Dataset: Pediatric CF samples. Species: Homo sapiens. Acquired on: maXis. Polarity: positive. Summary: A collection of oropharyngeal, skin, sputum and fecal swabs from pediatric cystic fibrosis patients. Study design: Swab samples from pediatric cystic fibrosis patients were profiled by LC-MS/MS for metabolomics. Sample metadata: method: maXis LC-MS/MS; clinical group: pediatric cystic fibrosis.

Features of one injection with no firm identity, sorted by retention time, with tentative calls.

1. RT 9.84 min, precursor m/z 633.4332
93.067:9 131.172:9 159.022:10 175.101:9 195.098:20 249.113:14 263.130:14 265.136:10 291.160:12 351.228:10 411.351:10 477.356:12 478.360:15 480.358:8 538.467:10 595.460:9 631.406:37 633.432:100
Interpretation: No confident match or formula.

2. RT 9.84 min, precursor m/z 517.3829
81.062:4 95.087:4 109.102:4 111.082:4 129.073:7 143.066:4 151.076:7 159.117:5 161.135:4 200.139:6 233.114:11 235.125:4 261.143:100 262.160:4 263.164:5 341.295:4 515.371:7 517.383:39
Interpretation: Ion formula C30H54NaO5+; adduct and structure open. A better scan would help confirm this. Some main peaks are unassigned, so the spectrum may be mixed.

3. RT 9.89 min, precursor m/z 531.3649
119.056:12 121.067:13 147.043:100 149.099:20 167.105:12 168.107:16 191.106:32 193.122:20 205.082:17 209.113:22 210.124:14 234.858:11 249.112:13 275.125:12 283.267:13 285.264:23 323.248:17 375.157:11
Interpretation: Best ion formula, uncertain: C30H52NaO6+. A better scan would help confirm this.

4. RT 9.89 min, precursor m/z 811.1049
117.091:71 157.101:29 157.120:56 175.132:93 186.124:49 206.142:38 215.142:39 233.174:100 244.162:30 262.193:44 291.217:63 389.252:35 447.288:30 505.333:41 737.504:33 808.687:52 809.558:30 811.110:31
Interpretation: Small ions: 157.101 C12H13+, 117.091 C6H13O2+.

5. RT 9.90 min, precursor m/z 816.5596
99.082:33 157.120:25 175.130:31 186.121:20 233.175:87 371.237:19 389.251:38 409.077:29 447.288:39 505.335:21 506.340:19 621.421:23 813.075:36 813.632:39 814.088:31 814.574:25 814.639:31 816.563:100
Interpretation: No annotation.

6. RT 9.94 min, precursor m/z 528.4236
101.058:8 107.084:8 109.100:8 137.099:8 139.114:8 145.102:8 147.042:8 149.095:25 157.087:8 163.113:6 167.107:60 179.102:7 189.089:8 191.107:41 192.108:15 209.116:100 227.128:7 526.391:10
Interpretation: Small ions: 167.107 C10H15O2+, 109.100 C8H13+.

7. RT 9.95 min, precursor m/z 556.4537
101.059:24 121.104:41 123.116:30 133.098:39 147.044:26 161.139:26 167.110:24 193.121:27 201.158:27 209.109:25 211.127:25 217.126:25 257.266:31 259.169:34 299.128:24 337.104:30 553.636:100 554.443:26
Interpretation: Small ions: 161.139 C6H17N4O+, 123.116 C9H15+.

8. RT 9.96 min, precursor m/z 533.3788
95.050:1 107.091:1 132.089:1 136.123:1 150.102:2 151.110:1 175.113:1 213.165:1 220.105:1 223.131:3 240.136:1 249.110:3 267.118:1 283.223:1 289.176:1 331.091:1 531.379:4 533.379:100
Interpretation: Best ion formula, uncertain: C30H54NaO6+. This ion alone may not settle the call.

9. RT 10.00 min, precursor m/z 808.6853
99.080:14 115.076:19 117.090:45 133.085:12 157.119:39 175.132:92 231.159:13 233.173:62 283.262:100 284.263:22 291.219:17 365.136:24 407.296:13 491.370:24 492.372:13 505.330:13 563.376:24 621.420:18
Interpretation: Best ion formula, uncertain: C45H94NO10+. A better scan would help confirm this.

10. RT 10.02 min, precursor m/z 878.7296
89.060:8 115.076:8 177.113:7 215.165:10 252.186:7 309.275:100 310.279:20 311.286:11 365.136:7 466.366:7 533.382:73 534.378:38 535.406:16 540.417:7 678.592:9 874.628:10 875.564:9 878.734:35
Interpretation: Small ions: 115.076 C6H11O2+, 89.060 C4H9O2+.

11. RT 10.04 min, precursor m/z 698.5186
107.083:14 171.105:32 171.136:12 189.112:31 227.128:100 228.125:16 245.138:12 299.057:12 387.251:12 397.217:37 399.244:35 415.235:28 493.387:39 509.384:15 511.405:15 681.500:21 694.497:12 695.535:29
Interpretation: Best ion formula, uncertain: C39H72NO9+. This ion alone may not settle the call.

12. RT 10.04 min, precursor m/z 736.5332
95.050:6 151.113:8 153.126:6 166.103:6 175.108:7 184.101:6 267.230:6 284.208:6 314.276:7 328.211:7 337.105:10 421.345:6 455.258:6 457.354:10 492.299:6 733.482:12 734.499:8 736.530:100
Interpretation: Best ion formula, uncertain: C40H75NNaO9+. This ion alone may not settle the call.

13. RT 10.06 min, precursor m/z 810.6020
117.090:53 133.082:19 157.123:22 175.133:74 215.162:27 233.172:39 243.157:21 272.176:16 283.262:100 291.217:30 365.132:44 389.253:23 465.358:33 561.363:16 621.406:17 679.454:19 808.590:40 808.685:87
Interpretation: Best ion formula, uncertain: C46H85NO8P+. A better scan would help confirm this.

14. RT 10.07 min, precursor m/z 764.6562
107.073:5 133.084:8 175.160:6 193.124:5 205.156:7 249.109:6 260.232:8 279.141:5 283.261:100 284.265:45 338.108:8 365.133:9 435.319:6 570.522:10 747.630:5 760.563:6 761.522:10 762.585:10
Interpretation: Best ion formula, uncertain: C43H90NO9+. A better scan would help confirm this.

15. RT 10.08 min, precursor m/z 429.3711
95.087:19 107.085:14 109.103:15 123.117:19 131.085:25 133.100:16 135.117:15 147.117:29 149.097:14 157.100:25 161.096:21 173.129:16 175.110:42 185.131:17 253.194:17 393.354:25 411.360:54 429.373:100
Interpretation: Losses from the precursor: H2O to 411.360. Ion formula C29H49O2+; adduct and structure open. A better scan would help confirm this. Estimated probability 0.97.

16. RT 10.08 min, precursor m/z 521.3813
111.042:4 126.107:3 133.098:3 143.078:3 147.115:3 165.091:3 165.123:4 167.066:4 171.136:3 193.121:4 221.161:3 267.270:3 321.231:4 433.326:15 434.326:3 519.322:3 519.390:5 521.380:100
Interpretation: Best ion formula, uncertain: C31H53O6+. This spectrum alone may not be enough to confirm it.

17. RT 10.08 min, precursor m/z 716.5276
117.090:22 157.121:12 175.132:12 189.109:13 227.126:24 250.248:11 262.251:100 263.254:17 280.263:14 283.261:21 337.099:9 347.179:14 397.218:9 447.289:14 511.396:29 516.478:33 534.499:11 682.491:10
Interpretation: Best ion formula, uncertain: C39H74NO10+. A better scan would help confirm this.

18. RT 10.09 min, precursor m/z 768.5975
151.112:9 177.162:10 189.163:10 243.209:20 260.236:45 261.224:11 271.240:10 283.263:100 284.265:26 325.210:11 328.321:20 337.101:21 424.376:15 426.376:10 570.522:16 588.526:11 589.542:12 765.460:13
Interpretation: A weak lead: HexCer 38:3;O3, C44H81NO9, [M+H]+. A better scan would help confirm this. Estimated probability 0.67.

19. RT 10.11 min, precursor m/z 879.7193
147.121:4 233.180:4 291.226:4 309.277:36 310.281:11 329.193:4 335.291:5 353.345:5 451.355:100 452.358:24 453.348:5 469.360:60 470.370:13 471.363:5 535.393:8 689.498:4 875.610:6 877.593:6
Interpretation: Best ion formula, uncertain: C58H96NaO4+. A better scan would help confirm this. Estimated probability 0.87.

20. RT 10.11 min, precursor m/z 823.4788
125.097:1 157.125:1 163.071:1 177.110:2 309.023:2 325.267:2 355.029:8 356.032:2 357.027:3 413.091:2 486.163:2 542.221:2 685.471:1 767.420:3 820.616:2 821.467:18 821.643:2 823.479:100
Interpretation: Best ion formula, uncertain: C42H72NaO14+. A better scan would help confirm this.

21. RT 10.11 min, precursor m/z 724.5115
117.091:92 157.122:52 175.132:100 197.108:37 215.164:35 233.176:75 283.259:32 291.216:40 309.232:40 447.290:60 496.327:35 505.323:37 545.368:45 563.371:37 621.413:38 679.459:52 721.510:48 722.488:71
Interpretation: Small ions: 157.122 C9H17O2+, 117.091 C6H13O2+.

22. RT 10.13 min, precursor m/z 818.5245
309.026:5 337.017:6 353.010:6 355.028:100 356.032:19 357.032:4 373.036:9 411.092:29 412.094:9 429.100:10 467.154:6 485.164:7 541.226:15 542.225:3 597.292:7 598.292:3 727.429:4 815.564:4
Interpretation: Best ion formula, uncertain: C42H76NO14+. This ion alone may not settle the call. Estimated probability 0.81.

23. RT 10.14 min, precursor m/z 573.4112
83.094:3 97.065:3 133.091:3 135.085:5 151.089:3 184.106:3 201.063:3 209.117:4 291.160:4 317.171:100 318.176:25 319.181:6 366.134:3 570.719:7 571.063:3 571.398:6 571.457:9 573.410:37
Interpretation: Best ion formula, uncertain: C33H58NaO6+. A better scan would help confirm this. Estimated probability 0.79.

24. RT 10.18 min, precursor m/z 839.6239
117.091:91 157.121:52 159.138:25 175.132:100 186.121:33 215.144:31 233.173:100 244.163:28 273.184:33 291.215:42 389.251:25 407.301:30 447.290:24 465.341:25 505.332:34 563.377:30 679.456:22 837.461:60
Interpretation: Small ions: 159.138 C9H19O2+, 117.091 C6H13O2+.

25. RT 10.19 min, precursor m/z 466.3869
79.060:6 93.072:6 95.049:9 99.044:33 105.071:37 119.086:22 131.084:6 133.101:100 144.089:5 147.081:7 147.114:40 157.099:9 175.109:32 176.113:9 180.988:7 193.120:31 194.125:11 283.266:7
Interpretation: Ion formula C28H52NO4+; adduct and structure open. A better scan would help confirm this. Estimated probability 0.92.
